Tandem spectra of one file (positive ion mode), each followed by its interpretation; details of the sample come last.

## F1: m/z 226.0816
++++ (above 70% of base peak)	226.082 [C9H12N3O4+ (precursor)]
+++ (30-70%)	178.061 [C8H8N3O2+]
++ (10-30%)	131.090, 84.081 [C5H10N+], 130.086 [C6H12NO2+], 180.113
+ (below 10%)	85.084, 180.068, 96.044 [C5H6NO+], 180.033, 97.048, 141.978, 112.050
Annotation?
[M+H]+ of C9H11N3O4; a weak lead is Ancitabine, N=c1ccn2c(n1)OC1C(O)C(CO)OC12 or something close to it. Elutes at 1.9 min.
Structure candidates for C9H11N3O4 [M+H]+, most likely first: Ancitabine, N=c1ccn2c(n1)OC1C(O)C(CO)OC12 0.43; N=c1ccn2c(n1)OC1C(CO)C(O)OC12 0.13; N=c1ccn2c(n1)OC1OC(CO)C(O)C12 0.08; N=c1ccn2c(n1)OC1C(CO)OC2C1O 0.05; not listed 0.31

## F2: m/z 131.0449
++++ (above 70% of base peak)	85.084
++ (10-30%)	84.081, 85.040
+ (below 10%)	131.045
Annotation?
Tentative composition C4H7N2O3+. Possibly formed in the source. Some main peaks are unassigned, so the spectrum may be mixed. Elutes at 2.0 min.

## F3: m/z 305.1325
++++ (above 70% of base peak)	305.134 [C12H21N2O7+ (precursor)]
+++ (30-70%)	186.076 [C8H12NO4+]
++ (10-30%)	287.123 [C12H19N2O6+], 215.102 [C9H15N2O4+], 269.112 [C12H17N2O5+]
+ (below 10%)	259.128 [C11H19N2O5+], 211.108 [C10H15N2O3+], 241.118 [C11H17N2O4+], 84.081 [C5H10N+], 245.113 [C10H17N2O5+], 197.092 [C9H13N2O3+], 173.092 [C7H13N2O3+], 227.101 [C10H15N2O4+], 179.082, 130.086, 247.164, 143.081, 223.108
What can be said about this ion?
Likely formula C12H20N2O7 ([M+H]+, ion C12H21N2O7+). Elutes at 2.0 min.
Structure candidates for C12H20N2O7 [M+H]+, most likely first: Deoxymugineic acid (DMA), O=C(O)C(O)CCNC(CCN1CCC1C(=O)O)C(=O)O 0.12; not listed 0.88

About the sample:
Sample origin: Homo sapiens
Material: stool
Treatment: vegan diet
Method: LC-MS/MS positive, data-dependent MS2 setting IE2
Extract: wet
Project: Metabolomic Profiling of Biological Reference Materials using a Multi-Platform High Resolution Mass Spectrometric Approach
